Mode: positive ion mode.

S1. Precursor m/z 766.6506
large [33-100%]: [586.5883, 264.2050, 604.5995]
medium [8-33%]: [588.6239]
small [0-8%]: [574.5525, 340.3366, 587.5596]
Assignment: Losses from the precursor: C6H10O5 to 604.5995, C6H12O6 to 586.5883. Composition C46H88NO7+; not identified further. This scan alone may not settle the call. Elutes at 60.9 min.

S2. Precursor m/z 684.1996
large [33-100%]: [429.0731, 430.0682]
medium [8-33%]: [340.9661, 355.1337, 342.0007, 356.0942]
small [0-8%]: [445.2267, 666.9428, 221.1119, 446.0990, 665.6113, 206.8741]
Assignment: Likely siloxane background ion. This scan alone may not settle the call. (p = 0.93). Elutes at 61.0 min.

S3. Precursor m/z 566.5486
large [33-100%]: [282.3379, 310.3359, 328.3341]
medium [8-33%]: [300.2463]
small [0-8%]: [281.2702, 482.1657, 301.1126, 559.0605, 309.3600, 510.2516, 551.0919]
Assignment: Composition C36H72NO3+; not identified further. This scan alone may not settle the call. Much of the strong signal is not assigned to this ion. Elutes at 61.4 min.

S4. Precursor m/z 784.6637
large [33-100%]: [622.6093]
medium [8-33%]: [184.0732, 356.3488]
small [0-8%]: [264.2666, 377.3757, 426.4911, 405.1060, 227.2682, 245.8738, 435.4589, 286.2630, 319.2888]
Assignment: A weak lead: HexCer 40:0;O3, C46H91NO9, [M+H-H2O]+. This scan alone may not settle the call. (p = 0.69). Elutes at 61.1 min.

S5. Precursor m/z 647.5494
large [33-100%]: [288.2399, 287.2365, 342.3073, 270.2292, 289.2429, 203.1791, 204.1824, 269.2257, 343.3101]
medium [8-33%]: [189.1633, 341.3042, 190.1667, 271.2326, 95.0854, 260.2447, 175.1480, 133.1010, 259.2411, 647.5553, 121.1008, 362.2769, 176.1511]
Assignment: Best ion formula, uncertain: C41H73O5+. The selected precursor is its M+2 isotope peak. Elutes at 61.5 min.

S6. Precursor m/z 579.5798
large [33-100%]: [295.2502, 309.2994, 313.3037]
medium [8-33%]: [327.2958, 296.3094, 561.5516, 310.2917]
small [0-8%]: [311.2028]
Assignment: Composition C37H75N2O2+; not identified further. This scan alone may not settle the call. Much of the strong signal is not assigned to this ion. Elutes at 60.9 min.

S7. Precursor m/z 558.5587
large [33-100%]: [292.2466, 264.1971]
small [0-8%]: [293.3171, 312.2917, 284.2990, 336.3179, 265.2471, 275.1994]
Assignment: Composition C38H72NO+; not identified further. This scan alone may not settle the call. Much of the strong signal is not assigned to this ion. Elutes at 61.4 min.

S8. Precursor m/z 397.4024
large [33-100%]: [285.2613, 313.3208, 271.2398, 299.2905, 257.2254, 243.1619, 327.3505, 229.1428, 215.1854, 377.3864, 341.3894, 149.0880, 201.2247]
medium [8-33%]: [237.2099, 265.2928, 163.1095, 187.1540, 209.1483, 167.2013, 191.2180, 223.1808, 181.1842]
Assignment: Best ion formula, uncertain: C26H53O2+. Much of the strong signal is not assigned to this ion. Elutes at 60.9 min.

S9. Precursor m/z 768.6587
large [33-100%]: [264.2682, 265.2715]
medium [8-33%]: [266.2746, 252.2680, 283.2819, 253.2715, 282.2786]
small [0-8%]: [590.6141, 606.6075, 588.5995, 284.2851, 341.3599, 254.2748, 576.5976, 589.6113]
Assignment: Best ion formula, uncertain: C46H88NO7+. The selected precursor is its M+2 isotope peak. Elutes at 61.0 min.

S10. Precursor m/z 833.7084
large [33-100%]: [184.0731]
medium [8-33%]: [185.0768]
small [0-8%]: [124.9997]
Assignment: C47H98N2O7P+; most likely C47H97N2O7P as [M+H]+. No structure assigned. (p = 0.89). Elutes at 61.2 min.

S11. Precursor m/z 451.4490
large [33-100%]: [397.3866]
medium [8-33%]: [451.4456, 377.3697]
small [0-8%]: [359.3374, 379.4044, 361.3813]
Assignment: Best ion formula, uncertain: C30H59O2+. Another ion of the same compound would help confirm this. Much of the strong signal is not assigned to this ion. Elutes at 60.9 min.

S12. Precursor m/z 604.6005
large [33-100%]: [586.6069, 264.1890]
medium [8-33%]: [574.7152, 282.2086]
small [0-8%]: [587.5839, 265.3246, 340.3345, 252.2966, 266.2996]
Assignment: Composition C40H78NO2+; not identified further. This scan alone may not settle the call. Much of the strong signal is not assigned to this ion. Elutes at 60.9 min.

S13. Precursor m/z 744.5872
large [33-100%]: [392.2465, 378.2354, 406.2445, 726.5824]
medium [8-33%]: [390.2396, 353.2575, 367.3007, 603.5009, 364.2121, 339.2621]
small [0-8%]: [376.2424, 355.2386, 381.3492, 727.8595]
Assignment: C42H83NO7P+; most likely C42H82NO7P as [M+H]+. No structure assigned. Class: Glycerophospholipids. This scan alone may not settle the call. (p = 0.93). Elutes at 61.2 min.

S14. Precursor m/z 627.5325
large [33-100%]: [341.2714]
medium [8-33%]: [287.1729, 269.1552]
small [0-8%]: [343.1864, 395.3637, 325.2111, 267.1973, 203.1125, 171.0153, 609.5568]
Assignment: Composition C41H71O4+; not identified further. This scan alone may not settle the call. Elutes at 61.4 min.

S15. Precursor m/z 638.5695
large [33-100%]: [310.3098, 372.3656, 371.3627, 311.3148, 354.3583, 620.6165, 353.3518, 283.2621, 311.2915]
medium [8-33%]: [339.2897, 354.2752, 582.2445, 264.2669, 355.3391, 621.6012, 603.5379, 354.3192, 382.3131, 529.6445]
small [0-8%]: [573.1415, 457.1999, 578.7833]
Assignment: Fragments: 339.2897 C21H39O3+, 310.3098 C20H40NO+, 283.2621 C18H35O2+, 264.2669 C18H34N+. Best ion formula, uncertain: C39H76NO5+. Elutes at 61.3 min.

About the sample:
Sample origin: Mus musculus
Acquired on: LTQ Orbitrap Velos
Preparation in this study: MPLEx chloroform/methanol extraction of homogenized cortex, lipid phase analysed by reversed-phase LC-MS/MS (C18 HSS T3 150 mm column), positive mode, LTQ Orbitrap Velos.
Treatment: wild-type West Nile virus
Method: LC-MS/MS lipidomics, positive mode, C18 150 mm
Strain: C57BL/6J
Material: brain cortex
Time: 4 days
Extract: MPLEx chloroform/methanol, lipid phase
Dataset: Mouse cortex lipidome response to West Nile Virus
